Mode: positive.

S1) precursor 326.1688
strong (>30%): 326.1696 [C15H24N3O5+ (precursor)] 280.1643 [C14H22N3O3+]
medium (5-30%): 281.1729 282.1790 [C14H24N3O3+] 253.1530 [C13H21N2O3+] 265.1561 [C14H21N2O3+]
weak (<5%): 109.0994 256.0263 286.2860 124.0869 [C6H10N3+] 129.0962 156.0701 226.0615 249.1879 324.1483 189.0547 126.0527 262.1432
What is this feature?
Ion C15H24N3O5+, likely [M+H]+ of C15H23N3O5; structure open. Likely class: Carboxylic acids and derivatives. Confidence 0.78. Retention time: 2.0 min.
Structure candidates for C15H23N3O5 [M+H]+, most likely first: O=C(O)CCCCCCCC(=O)NC(Cc1cnc[nH]1)C(=O)O (in silico) 0.20; something else 0.80

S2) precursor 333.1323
strong (>30%): 167.0689 [C9H11O3+] 137.0603 [C8H9O2+]
medium (5-30%): 149.0531 188.0661 298.1735 170.0675 205.0967 165.0512 317.1016 [C17H17O6+] 213.1103 [C11H17O4+] 237.2299 311.1862 301.1076 [C17H17O5+] 201.1192 123.0364 155.0811 331.2332 316.1169
Best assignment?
Ion formula probably C18H21O6+. Confidence 0.60. Retention time: 2.2 min.

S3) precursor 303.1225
strong (>30%): 137.0583 [C8H9O2+]
medium (5-30%): 273.1131 [C16H17O4+] 138.0662 167.0712 [C9H11O3+] 203.1411 [C14H19O+] 137.0380 301.1157 176.1159 269.1357 242.1049 155.0910 247.1028 301.2173 189.0512 125.0919 198.0809 167.9725 179.0726
Which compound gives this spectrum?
Ion C17H19O5+, likely [M+H]+ of C17H18O5; structure open. Confidence 0.83. Retention time: 2.0 min.

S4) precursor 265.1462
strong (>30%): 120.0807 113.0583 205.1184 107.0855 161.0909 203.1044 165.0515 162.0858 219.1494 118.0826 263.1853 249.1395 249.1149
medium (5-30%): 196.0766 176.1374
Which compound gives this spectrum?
Small ions: 120.0807 C8H10N+, 107.0855 C8H11+. Retention time: 2.0 min.

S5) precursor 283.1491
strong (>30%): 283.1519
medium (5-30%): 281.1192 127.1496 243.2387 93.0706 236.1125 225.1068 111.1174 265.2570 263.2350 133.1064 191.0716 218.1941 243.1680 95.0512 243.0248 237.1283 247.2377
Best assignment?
Small ions: 111.1174 C8H15+, 93.0706 C7H9+. Retention time: 2.0 min.

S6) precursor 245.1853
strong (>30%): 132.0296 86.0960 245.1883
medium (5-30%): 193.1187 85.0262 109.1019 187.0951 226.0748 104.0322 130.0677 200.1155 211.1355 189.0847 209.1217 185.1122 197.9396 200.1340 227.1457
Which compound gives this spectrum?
Small ions: 109.1019 C8H13+, 86.0960 C5H12N+. Retention time: 2.0 min.

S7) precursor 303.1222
strong (>30%): 137.0588 [C8H9O2+]
medium (5-30%): 195.0822 243.0591 284.1840 282.0366 241.1064
weak (<5%): 285.1055 254.1320 209.1307 190.0308 255.1081 254.0673 293.0744 189.0396 209.1533 267.1966 149.1270 182.0539
What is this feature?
Ion C17H19O5+, likely [M+H]+ of C17H18O5; structure open. Confidence 0.81. Retention time: 2.1 min.

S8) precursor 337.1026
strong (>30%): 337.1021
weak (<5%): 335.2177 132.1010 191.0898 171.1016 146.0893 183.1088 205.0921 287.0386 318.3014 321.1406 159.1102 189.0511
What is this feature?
Ion formula probably C18H18NaO5+. This ion alone may not settle the call. Retention time: 2.0 min.

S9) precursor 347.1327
strong (>30%): 185.0807 [C9H13O4+]
medium (5-30%): 186.0826 215.1363 329.0482 93.0488 169.0523 153.0551 [C8H9O3+] 227.1690 176.1013 303.1526 249.0873 187.1065 269.2043 253.0930 [C9H17O8+] 329.1860 153.0862 217.1176 258.8278
What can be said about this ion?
Ion C15H23O9+, likely [M+H]+ of C15H22O9; structure open. Confidence 0.83. Retention time: 2.0 min.

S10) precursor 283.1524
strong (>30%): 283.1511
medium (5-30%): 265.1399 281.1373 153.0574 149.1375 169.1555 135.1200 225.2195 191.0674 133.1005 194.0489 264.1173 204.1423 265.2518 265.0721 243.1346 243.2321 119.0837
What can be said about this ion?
Ion formula probably C15H23O5+. This scan alone may not settle the call. Retention time: 2.2 min.

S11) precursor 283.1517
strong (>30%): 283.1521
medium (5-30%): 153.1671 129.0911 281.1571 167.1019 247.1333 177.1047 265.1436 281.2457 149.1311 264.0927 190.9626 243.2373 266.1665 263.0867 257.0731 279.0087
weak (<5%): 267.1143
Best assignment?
Ion formula probably C15H23O5+. This scan alone may not settle the call. Retention time: 2.0 min.

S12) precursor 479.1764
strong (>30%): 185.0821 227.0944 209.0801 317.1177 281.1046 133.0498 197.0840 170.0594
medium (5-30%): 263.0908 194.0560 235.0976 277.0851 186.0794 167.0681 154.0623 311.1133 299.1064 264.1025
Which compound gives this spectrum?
The ion is C20H31O13+. Retention time: 2.2 min.

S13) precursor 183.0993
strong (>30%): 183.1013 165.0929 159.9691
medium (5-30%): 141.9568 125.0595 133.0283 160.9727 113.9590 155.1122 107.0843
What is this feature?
Ion formula probably C10H15O3+. Retention time: 1.9 min.

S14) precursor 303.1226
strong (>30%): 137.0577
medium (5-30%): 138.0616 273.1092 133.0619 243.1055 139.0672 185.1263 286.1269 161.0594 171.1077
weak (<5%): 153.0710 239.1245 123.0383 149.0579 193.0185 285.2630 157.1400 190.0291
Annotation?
Ion C17H19O5+, likely [M+H]+ of C17H18O5; structure open. Much of the strong signal is not assigned to this ion. Retention time: 2.1 min.

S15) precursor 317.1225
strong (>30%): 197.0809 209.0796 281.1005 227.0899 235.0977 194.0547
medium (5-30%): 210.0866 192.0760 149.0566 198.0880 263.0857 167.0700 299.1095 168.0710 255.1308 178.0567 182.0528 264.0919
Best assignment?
The ion is C14H21O8+. May be an in-source fragment. Retention time: 2.2 min.

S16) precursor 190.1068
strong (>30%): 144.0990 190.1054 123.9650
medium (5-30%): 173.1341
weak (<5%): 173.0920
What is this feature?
The ion is C8H16NO4+. Retention time: 2.0 min.

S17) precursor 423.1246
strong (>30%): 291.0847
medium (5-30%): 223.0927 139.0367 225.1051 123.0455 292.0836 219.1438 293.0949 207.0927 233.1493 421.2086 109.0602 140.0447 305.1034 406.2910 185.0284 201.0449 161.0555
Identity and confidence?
The ion is C20H23O10+. This scan alone may not settle the call. Much of the strong signal is not assigned to this ion. Retention time: 2.0 min.

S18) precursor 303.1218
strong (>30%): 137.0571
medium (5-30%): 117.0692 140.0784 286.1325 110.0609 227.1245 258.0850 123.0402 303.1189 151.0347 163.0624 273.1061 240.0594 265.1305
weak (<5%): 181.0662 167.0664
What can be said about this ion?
The ion is C17H19O5+. This scan alone may not settle the call. Much of the strong signal is not assigned to this ion. Retention time: 2.0 min.

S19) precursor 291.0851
strong (>30%): 291.0858 [C15H15O6+ (precursor)] 139.0391 [C7H7O3+] 123.0423
medium (5-30%): 165.0550 [C9H9O3+] 147.0414 140.0375 273.0720 188.0677 207.0639 [C11H11O4+] 177.0586 181.0508
weak (<5%): 151.0416 189.0571 130.0459 166.0976 161.0561 215.0384 232.1433
Annotation?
[M+H]+ of C15H14O6; a weak lead is epicatechin, Oc1cc(O)c2c(c1)OC(c1ccc(O)c(O)c1)C(O)C2 or something close to it. Likely class: Flavonoids. This scan alone may not settle the call. Confidence 0.59. Retention time: 1.9 min.
Structure candidates for C15H14O6 [M+H]+, most likely first: epicatechin, Oc1cc(O)c2c(c1)OC(c1ccc(O)c(O)c1)C(O)C2 0.31; 2-(2,3-dihydroxyphenyl)-3,4-dihydro-2H-chromene-3,5,7-triol, Oc1cc(O)c2c(c1)OC(c1cccc(O)c1O)C(O)C2 0.04; something else 0.65

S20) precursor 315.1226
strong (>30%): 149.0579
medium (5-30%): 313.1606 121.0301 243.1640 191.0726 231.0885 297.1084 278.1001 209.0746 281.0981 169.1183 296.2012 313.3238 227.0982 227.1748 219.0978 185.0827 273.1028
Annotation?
Ion C18H19O5+, likely [M+H]+ of C18H18O5; structure open. Much of the strong signal is not assigned to this ion. Retention time: 1.9 min.

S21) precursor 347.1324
strong (>30%): 185.0804 [C9H13O4+]
medium (5-30%): 186.0847 345.2138 103.0507 273.1100 211.0770 155.0301 170.0651 299.9131 312.1384 165.0527 255.0631 139.0436 300.1252 187.0808 305.2830 331.2191 330.1785
Identity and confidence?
Ion C15H23O9+, likely [M+H]+ of C15H22O9; structure open. Confidence 0.83. Retention time: 1.9 min.

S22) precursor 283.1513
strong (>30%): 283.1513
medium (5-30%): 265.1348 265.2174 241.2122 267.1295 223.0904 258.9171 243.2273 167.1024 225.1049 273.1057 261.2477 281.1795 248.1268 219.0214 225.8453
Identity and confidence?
Ion formula probably C15H23O5+. This scan alone may not settle the call. Much of the strong signal is not assigned to this ion. Retention time: 1.9 min.

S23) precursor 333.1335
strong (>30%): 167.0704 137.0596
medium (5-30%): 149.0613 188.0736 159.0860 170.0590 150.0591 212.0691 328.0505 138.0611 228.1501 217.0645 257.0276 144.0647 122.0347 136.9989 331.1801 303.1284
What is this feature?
Ion formula probably C18H21O6+. Retention time: 2.2 min.

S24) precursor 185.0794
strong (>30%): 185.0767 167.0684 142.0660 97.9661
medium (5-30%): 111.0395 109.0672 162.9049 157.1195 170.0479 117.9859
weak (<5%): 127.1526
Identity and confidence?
Losses from the precursor: H2O to 167.0684. Retention time: 2.1 min.

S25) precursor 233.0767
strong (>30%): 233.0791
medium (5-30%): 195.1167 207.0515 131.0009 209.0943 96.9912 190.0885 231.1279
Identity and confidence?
Ion formula probably C11H14NaO4+. This scan alone may not settle the call. Retention time: 1.9 min.

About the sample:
Organism: Homo sapiens
Instrument: maXis
Preparation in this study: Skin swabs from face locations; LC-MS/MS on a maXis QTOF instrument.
Time: day 1, 0 hours after first use
Material: facial skin swab
Treatment: Colgate facial cleanser
Dataset: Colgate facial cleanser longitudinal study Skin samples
